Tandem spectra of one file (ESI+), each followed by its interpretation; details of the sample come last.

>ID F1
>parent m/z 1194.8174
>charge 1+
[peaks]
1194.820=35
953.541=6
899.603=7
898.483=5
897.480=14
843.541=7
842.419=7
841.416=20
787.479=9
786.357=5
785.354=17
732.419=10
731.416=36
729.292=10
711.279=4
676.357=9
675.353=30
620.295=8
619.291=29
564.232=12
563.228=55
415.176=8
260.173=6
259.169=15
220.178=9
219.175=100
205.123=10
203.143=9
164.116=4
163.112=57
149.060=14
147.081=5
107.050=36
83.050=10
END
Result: Likely Antioxidant 1010, CC(C)(C)c1cc(CCC(=O)OCC(COC(=O)CCc2cc(C(C)(C)C)c(O)c(C(C)(C)C)c2)(COC(=O)CCc2cc(C(C)(C)C)c(O)c(C(C)(C)C)c2)COC(=O)CCc2cc(C(C)(C)C)c(O)c(C(C)(C)C)c2)cc(C(C)(C)C)c1O (C73H108O12, [M+NH4]+). RT 742 s.
Annotated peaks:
- 1194.820 = C73H112NO12+ precursor
- 953.541 = C57H77O12+
- 899.603 = C56H83O9+
- 897.480 = C53H69O12+
- 843.541 = C52H75O9+
- 841.416 = C49H61O12+
- 787.479 = C48H67O9+
- 785.354 = C45H53O12+
- 731.416 = C44H59O9+
- 729.292 = C41H45O12+
- 675.353 = C40H51O9+
- 259.169 = C17H23O2+
- 219.175 = C15H23O+ (*Cc1cc(C(C)(C)C)c(O)c(C(C)(C)C)c1)
- 205.123 = C13H17O2+
- 203.143 = C14H19O+
- 163.112 = C11H15O+
- 149.060 = C9H9O2+
- 147.081 = C10H11O+
- 107.050 = C7H7O+ hydroxybenzyl
- 83.050 = C5H7O+
Structure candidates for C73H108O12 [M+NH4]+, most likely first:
- Antioxidant 1010, CC(C)(C)c1cc(CCC(=O)OCC(COC(=O)CCc2cc(C(C)(C)C)c(O)c(C(C)(C)C)c2)(COC(=O)CCc2cc(C(C)(C)C)c(O)c(C(C)(C)C)c2)COC(=O)CCc2cc(C(C)(C)C)c(O)c(C(C)(C)C)c2)cc(C(C)(C)C)c1O (83%)
- something else (17%)

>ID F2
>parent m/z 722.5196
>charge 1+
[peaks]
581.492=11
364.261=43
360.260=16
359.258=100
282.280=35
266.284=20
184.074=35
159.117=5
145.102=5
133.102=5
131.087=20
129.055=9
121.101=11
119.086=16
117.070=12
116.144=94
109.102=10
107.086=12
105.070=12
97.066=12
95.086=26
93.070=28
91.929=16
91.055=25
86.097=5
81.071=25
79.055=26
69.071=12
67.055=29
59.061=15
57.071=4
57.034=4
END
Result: Best ion formula, uncertain: C41H73NO7P+. This scan alone may not settle the call. RT 744 s.
Annotated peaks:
- 364.261 = C18H39NO4P+
- 359.258 = C23H35O3+
- 282.280 = C18H36NO+
- 266.284 = C18H36N+
- 159.117 = C12H15+
- 145.102 = C11H13+
- 133.102 = C10H13+
- 131.087 = C10H11+
- 129.055 = C6H9O3+
- 121.101 = C9H13+
- 119.086 = C9H11+
- 117.070 = C9H9+
- 116.144 = C7H18N+
- 109.102 = C8H13+
- 107.086 = C8H11+
- 105.070 = C8H9+
- 97.066 = C6H9O+
- 95.086 = C7H11+
- 93.070 = C7H9+
- 91.055 = C7H7+
- 86.097 = C5H12N+
- 81.071 = C6H9+
- 79.055 = C6H7+
- 69.071 = C5H9+
- 67.055 = C5H7+
- 57.071 = C4H9+
- 57.034 = C3H5O+

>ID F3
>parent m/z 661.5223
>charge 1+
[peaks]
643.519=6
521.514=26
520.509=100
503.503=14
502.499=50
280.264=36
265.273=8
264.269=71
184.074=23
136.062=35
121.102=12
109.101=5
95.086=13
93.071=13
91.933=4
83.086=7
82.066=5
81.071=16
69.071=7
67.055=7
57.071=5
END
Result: Best ion formula, uncertain: C36H74N2O6P+. This scan alone may not settle the call. RT 745 s.
Annotated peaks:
- 643.519 = C36H72N2O5P+ (H2O lost)
- 520.509 = C34H66NO2+
- 502.499 = C34H64NO+
- 280.264 = C18H34NO+
- 264.269 = C18H34N+
- 121.102 = C9H13+
- 109.101 = C8H13+
- 95.086 = C7H11+
- 93.071 = C7H9+
- 83.086 = C6H11+
- 82.066 = C5H8N+
- 81.071 = C6H9+
- 69.071 = C5H9+
- 67.055 = C5H7+
- 57.071 = C4H9+

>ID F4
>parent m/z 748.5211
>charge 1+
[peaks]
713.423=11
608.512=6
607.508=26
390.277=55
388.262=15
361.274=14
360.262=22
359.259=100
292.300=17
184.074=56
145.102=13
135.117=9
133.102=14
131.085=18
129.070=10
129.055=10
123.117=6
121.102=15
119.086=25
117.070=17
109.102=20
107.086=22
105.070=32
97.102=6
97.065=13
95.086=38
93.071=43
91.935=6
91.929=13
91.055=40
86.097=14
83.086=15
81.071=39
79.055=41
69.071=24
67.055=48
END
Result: The ion is C43H75NO7P+. Likely class: Glycerophospholipids. This scan alone may not settle the call. RT 746 s.
Annotated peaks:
- 390.277 = C20H41NO4P+
- 388.262 = C20H39NO4P+
- 361.274 = C23H37O3+
- 359.259 = C23H35O3+
- 292.300 = C20H38N+
- 145.102 = C11H13+
- 135.117 = C10H15+
- 133.102 = C10H13+
- 131.085 = C10H11+
- 129.070 = C10H9+
- 129.055 = C6H9O3+
- 123.117 = C9H15+
- 121.102 = C9H13+
- 119.086 = C9H11+
- 117.070 = C9H9+
- 109.102 = C8H13+
- 107.086 = C8H11+
- 105.070 = C8H9+
- 97.102 = C7H13+
- 97.065 = C6H9O+
- 95.086 = C7H11+
- 93.071 = C7H9+
- 91.055 = C7H7+
- 86.097 = C5H12N+
- 83.086 = C6H11+
- 81.071 = C6H9+
- 79.055 = C6H7+
- 69.071 = C5H9+
- 67.055 = C5H7+

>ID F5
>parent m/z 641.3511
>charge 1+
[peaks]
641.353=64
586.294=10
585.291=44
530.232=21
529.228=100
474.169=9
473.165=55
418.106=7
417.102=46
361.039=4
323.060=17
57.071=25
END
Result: Losses from the precursor: C4H8 to 585.291. By mass alone: 57.071 C4H9+. RT 746 s.

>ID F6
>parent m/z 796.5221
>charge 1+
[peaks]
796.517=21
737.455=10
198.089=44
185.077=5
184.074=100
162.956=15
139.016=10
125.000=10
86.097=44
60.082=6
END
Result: A weak lead: PC 34:2, C42H80NO8P, [M+K]+. This ion alone may not settle the call. RT 747 s.
Annotated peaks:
- 737.455 = C39H71KO8P+ (C3H9N lost)
- 162.956 = C2H5KO4P+
- 86.097 = C5H12N+
- 60.082 = C3H10N+

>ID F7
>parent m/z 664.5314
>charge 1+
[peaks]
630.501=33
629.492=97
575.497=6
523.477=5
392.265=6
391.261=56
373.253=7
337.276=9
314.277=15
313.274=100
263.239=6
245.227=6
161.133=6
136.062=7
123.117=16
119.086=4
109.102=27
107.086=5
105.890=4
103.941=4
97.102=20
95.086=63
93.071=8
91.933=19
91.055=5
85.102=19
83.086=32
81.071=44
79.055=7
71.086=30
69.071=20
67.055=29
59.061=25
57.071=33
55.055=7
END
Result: Formula candidates: C36H74NO9+ 0.13. By mass alone: 109.102 C8H13+, 97.102 C7H13+, 95.086 C7H11+, 93.071 C7H9+, 91.055 C7H7+, 85.102 C6H13+, 83.086 C6H11+, 81.071 C6H9+, 79.055 C6H7+, 71.086 C5H11+, 69.071 C5H9+, 67.055 C5H7+, 59.061 C2H7N2+, 57.071 C4H9+, 55.055 C4H7+. RT 747 s.

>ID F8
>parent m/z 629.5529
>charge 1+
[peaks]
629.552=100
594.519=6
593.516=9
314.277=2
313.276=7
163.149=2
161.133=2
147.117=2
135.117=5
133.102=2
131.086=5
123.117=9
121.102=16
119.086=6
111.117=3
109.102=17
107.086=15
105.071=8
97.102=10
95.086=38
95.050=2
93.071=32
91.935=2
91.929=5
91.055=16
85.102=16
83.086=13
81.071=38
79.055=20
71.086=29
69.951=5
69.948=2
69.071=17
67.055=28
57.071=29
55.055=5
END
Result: Best ion formula, uncertain: C37H74NO6+. What was isolated is the M+1 isotope of that ion. RT 748 s.

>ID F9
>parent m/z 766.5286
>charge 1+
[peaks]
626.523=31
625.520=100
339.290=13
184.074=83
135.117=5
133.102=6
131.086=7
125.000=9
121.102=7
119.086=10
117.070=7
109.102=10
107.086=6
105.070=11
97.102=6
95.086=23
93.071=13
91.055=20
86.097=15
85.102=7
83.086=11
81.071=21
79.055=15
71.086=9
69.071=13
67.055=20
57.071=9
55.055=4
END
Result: Best ion formula, uncertain: C43H75NO8P+. What was isolated is the M+2 isotope of that ion. RT 751 s.

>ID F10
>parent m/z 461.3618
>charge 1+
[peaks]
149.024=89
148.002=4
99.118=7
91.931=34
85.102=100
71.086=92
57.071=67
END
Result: Tentatively CC(C)CCCCCCCCOC(=O)c1ccccc1C(=O)OCCCCCCCC(C)C or a related isomer (C29H48O4, [M+H]+). Likely class: Benzene and substituted derivatives. RT 752 s.
Annotated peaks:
- 149.024 = C8H5O3+
- 99.118 = C7H15+
- 85.102 = C6H13+
- 71.086 = C5H11+
- 57.071 = C4H9+
Structure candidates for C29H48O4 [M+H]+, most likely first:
- CC(C)CCCCCCCCOC(=O)c1ccccc1C(=O)OCCCCCCCC(C)C (11%)
- 1-O-decyl 2-O-undecyl benzene-1,2-dicarboxylate, CCCCCCCCCCCOC(=O)c1ccccc1C(=O)OCCCCCCCCCC (8%)
- CC(C)CCCCCCCCCCOC(=O)c1ccccc1C(=O)OCCCCCC(C)C (5%)
- 1-O-decyl 2-O-(9-methyldecyl) benzene-1,2-dicarboxylate, CCCCCCCCCCOC(=O)c1ccccc1C(=O)OCCCCCCCCC(C)C (4%)
- 2-O-(8-methylnonyl) 1-O-undecyl benzene-1,2-dicarboxylate, CCCCCCCCCCCOC(=O)c1ccccc1C(=O)OCCCCCCCC(C)C (3%)
- something else (69%)

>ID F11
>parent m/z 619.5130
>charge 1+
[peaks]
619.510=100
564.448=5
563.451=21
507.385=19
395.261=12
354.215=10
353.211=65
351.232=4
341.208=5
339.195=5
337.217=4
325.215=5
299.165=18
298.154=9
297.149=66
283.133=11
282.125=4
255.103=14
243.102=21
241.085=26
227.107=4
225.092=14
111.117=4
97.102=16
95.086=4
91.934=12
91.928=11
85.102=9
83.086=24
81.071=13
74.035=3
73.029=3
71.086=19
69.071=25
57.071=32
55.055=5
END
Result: Formula candidates: C42H67O3+ 0.09. Losses from the precursor: C4H8 to 563.451. By mass alone: 111.117 C8H15+, 97.102 C7H13+, 95.086 C7H11+, 85.102 C6H13+, 83.086 C6H11+, 81.071 C6H9+, 73.029 C3H5O2+, 71.086 C5H11+, 69.071 C5H9+, 57.071 C4H9+, 55.055 C4H7+. RT 754 s.

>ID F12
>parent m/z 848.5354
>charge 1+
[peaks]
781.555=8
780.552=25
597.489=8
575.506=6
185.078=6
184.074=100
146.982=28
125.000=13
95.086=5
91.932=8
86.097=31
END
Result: Best ion formula, uncertain: C45H80NNaO10P+. This ion alone may not settle the call. RT 754 s.
Annotated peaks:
- 146.982 = C2H5NaO4P+
- 95.086 = C7H11+
- 86.097 = C5H12N+

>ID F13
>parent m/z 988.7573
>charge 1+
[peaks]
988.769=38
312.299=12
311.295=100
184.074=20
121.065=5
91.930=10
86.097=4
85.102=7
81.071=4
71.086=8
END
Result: By mass alone: 85.102 C6H13+, 71.086 C5H11+. RT 755 s.

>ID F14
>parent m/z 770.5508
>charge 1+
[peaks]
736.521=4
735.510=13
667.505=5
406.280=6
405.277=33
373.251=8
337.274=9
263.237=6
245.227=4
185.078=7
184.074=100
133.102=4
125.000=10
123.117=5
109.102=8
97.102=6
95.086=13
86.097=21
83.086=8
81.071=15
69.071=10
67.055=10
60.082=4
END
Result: A weak lead: PC 34:5, C42H74NO8P, [M+NH4]+. What was isolated is the M+1 isotope of that ion. RT 755 s.

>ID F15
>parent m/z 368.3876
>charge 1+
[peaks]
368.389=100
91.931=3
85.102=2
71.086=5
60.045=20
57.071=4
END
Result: Tentatively N-docosylacetamide, CCCCCCCCCCCCCCCCCCCCCCNC(C)=O or a related isomer (C24H49NO, [M+H]+). Likely class: Carboxylic acids and derivatives. RT 756 s.
Annotated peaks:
- 368.389 = C24H50NO+ precursor
- 85.102 = C6H13+
- 71.086 = C5H11+
- 60.045 = C2H6NO+
- 57.071 = C4H9+
Structure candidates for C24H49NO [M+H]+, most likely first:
- N-docosylacetamide, CCCCCCCCCCCCCCCCCCCCCCNC(C)=O (55%)
- something else (45%)

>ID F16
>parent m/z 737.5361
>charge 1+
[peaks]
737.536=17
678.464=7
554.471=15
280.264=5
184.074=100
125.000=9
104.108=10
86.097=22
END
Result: By mass alone: 104.108 C5H14NO+, 86.097 C5H12N+. RT 756 s.

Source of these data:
Organism: Homo sapiens
MS platform: Q-Exactive
Preparation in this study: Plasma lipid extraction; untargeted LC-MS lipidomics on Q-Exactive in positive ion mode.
Method: positive mode LC-MS, Q-Exactive
Clinical group: normal control
Material: plasma
Title: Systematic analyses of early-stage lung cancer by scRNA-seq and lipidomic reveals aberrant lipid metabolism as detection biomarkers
